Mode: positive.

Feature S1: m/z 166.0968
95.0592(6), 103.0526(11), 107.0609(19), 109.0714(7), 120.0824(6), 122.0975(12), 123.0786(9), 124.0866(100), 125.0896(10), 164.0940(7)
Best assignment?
C8H12N3O+; most likely C8H11N3O as [M+H]+. No structure assigned. This scan alone may not settle the call. It comes off at 11.3 min.
Candidates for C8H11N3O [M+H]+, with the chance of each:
  N-(4,6-dimethylpyrimidin-2-yl)acetamide, CC(=O)Nc1nc(C)cc(C)n1 (15%)
  not listed (85%)
Peak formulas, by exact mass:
  124.0866 = C6H10N3+ (loss of C2H2O)
  107.0609 = C6H7N2+ (loss of C2H5NO)
  95.0592 = C5H7N2+ (loss of C3H5NO)

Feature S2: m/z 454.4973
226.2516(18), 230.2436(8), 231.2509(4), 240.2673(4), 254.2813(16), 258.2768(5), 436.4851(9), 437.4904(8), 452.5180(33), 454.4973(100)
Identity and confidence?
Ion formula C30H64NO+; adduct and structure open. This scan alone may not settle the call. It comes off at 11.3 min.

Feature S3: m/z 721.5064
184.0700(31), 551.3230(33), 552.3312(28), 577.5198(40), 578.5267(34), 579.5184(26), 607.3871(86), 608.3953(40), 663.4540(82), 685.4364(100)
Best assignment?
Ion formula probably C44H70N2O4P+. This ion alone may not settle the call. It comes off at 11.4 min.
Peak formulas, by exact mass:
  663.4540 = C42H64O4P+ (loss of C2H6N2)
  607.3871 = C38H56O4P+
  579.5184 = C39H67N2O+
  578.5267 = C40H68NO+
  577.5198 = C40H67NO+•
  552.3312 = C34H49O4P+•
  551.3230 = C34H48O4P+

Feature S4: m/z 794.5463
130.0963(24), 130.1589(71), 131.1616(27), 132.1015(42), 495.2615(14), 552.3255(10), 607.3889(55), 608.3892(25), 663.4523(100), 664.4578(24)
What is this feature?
Low-mass fragments fit 130.1589 C8H20N+, 130.0963 C5H12N3O+. It comes off at 11.4 min.

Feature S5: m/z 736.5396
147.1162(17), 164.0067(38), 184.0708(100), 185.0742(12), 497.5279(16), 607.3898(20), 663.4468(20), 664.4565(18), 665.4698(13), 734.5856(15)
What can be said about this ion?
Ion formula probably C39H79NO9P+. This scan alone may not settle the call. It comes off at 11.5 min.

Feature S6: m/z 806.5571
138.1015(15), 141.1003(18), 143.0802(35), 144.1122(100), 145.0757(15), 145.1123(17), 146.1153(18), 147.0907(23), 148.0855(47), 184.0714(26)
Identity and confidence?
Low-mass fragments fit 147.0907 C9H11N2+, 144.1122 C6H14N3O+, 138.1015 C7H12N3+. It comes off at 11.5 min.

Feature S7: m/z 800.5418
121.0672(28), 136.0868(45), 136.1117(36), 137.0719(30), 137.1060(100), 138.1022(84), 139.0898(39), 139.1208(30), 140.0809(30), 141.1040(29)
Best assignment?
Low-mass fragments fit 140.0809 C6H10N3O+, 136.1117 C9H14N+. It comes off at 11.5 min.

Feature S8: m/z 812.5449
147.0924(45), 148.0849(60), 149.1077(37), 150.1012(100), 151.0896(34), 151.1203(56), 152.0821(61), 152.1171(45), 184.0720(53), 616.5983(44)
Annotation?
Low-mass fragments fit 152.1171 C8H14N3+. It comes off at 11.5 min.

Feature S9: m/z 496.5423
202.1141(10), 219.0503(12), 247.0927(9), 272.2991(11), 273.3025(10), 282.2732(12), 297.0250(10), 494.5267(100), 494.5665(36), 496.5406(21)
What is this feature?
Ion formula probably C33H70NO+. It comes off at 11.5 min.

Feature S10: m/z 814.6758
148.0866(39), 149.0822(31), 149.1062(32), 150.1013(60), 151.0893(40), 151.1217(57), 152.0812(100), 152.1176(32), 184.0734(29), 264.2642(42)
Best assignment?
Low-mass fragments fit 149.1062 C9H13N2+. It comes off at 11.6 min.

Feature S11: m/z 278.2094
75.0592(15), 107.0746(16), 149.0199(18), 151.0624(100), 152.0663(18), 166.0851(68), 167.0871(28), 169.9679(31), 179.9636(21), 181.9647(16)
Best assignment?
[M+H]+ of C17H27NO2; a weak lead is 2-Ethylhexyl 4-(dimethylamino)benzoate, CCCCC(CC)COC(=O)c1ccc(N(C)C)cc1 or something close to it. Much of the strong signal is not assigned to this ion. It comes off at 11.6 min.

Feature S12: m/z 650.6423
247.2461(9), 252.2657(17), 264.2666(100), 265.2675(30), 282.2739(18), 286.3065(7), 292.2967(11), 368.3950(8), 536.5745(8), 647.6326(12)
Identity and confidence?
C42H84NO3+; most likely C42H83NO3 as [M+H]+. No structure assigned. Class: Sphingolipids. It comes off at 11.7 min.
Peak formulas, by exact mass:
  536.5745 = C36H74NO+
  292.2967 = C20H38N+
  264.2666 = C18H34N+

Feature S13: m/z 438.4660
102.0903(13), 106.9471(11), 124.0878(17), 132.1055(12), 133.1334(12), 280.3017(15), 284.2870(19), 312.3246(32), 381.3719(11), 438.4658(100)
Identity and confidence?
Ion formula probably C29H60NO+. This scan alone may not settle the call. It comes off at 11.7 min.

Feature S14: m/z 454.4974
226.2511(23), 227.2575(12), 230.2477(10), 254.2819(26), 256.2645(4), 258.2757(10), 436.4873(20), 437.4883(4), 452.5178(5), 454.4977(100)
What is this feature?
Ion formula probably C30H64NO+. This scan alone may not settle the call. It comes off at 11.9 min.
Peak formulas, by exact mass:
  454.4977 = precursor
  436.4873 = C30H62N+ (loss of H2O)
  254.2819 = C17H36N+
  230.2477 = C14H32NO+
  226.2511 = C15H32N+

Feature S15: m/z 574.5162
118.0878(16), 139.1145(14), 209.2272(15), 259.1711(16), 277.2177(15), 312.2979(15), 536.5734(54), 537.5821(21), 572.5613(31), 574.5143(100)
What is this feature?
Ion formula probably C35H69NNaO3+. This ion alone may not settle the call. It comes off at 11.9 min.

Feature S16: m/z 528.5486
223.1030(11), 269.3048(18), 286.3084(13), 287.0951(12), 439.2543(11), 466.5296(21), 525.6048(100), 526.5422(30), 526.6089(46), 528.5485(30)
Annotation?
Ion formula probably C35H71NNa+. This ion alone may not settle the call. Much of the strong signal is not assigned to this ion. It comes off at 11.9 min.

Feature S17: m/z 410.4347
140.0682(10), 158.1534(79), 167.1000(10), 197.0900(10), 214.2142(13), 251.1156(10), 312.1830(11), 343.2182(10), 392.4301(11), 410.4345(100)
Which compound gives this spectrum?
Ion formula probably C27H56NO+. This scan alone may not settle the call. It comes off at 11.9 min.

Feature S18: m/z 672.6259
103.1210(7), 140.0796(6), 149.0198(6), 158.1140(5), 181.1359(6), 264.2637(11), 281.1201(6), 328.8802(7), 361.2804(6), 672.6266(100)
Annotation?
Ion formula probably C42H83NNaO3+. This ion alone may not settle the call. It comes off at 12.2 min.

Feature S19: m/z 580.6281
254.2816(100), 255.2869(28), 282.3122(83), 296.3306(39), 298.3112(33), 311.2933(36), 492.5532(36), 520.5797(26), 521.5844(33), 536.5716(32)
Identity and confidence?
No confident match or formula. It comes off at 12.3 min.

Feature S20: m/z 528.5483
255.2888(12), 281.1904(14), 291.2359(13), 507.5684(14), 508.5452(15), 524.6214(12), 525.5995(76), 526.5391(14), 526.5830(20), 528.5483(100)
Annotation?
Losses from the precursor: HF to 508.5452. It comes off at 12.3 min.

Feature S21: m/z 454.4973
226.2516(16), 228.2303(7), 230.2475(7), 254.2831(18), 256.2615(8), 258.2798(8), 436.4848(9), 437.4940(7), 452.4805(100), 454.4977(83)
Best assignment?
C30H64NO+; most likely C30H63NO as [M+H]+. No structure assigned. It comes off at 12.3 min.

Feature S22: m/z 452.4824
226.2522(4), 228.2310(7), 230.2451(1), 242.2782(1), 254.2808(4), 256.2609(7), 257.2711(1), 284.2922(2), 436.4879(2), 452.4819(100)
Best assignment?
Ion formula probably C30H62NO+. This scan alone may not settle the call. It comes off at 12.4 min.
Candidates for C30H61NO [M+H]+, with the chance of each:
  N-hexadecyltetradecanamide, CCCCCCCCCCCCCCCCNC(=O)CCCCCCCCCCCCC (24%)
  N-tetradecylhexadecanamide, CCCCCCCCCCCCCCCC(=O)NCCCCCCCCCCCCCC (13%)
  N-octadecyldodecanamide, CCCCCCCCCCCCCCCCCCNC(=O)CCCCCCCCCCC (5%)
  not listed (58%)
Peak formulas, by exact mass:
  452.4819 = precursor
  284.2922 = C18H38NO+
  256.2609 = C16H34NO+
  228.2310 = C14H30NO+
  226.2522 = C15H32N+

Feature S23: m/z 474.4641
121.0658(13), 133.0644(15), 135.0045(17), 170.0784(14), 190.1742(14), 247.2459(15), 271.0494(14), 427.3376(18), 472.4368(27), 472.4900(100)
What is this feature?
No annotation. It comes off at 12.4 min.

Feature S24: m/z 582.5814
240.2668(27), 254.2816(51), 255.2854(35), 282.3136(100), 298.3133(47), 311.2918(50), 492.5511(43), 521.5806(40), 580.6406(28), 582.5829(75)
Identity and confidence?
Candidate ion formulas, none certain: C37H76NO3+ 0.51. If right, neutral C37H75NO3, [M+H]+. If C37H76NO3+: fragments: 492.5511 C34H70N+, 311.2918 C20H39O2+, 282.3136 C19H40N+, 254.2816 C17H36N+, 240.2668 C16H34N+. It comes off at 12.4 min.

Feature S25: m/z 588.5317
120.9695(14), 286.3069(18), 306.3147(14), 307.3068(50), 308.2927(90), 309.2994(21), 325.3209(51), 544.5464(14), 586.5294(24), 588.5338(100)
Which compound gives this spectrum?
Ion formula probably C38H70NO3+. It comes off at 12.5 min.

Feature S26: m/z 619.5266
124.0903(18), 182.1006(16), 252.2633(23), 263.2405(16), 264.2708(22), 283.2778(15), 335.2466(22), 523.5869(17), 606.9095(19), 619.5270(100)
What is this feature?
Ion formula probably C39H71O5+. This scan alone may not settle the call. Much of the strong signal is not assigned to this ion. It comes off at 12.5 min.

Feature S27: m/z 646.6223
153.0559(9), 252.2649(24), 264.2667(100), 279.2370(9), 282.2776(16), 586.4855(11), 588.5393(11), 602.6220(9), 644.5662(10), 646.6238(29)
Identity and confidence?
No annotation. It comes off at 12.6 min.

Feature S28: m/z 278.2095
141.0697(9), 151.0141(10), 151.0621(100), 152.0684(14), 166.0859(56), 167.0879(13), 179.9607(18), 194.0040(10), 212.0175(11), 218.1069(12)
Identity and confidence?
Likely 2-Ethylhexyl 4-(dimethylamino)benzoate, CCCCC(CC)COC(=O)c1ccc(N(C)C)cc1 or a close isomer (C17H27NO2, [M+H]+). Class: Benzene and substituted derivatives. It comes off at 12.7 min.
Candidates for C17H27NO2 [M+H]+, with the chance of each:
  2-Ethylhexyl 4-(dimethylamino)benzoate, CCCCC(CC)COC(=O)c1ccc(N(C)C)cc1 (32%)
  Terbucarb, CNC(=O)Oc1c(C(C)(C)C)cc(C)cc1C(C)(C)C (7%)
  octyl 4-(dimethylamino)benzoate, CCCCCCCCOC(=O)c1ccc(N(C)C)cc1 (3%)
  not listed (58%)
Peak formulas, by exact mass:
  166.0859 = C9H12NO2+
  151.0621 = C8H9NO2+•
  141.0697 = C11H9+

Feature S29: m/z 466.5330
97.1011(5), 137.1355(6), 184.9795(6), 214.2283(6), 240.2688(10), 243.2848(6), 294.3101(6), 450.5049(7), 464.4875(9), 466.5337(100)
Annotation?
Ion formula probably C32H68N+. It comes off at 12.7 min.

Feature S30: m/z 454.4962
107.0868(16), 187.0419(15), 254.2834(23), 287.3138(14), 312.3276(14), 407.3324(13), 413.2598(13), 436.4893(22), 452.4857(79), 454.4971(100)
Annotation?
Ion formula probably C30H64NO+. This scan alone may not settle the call. It comes off at 12.7 min.

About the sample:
Species: Homo sapiens
Acquired on: maXis
Dose: pH 6.5
Treatment: culture in medium at set pH
Material: cystic fibrosis sputum
Clinical group: cystic fibrosis
Project: WinCF pH Experiment Dec 2015
Accession: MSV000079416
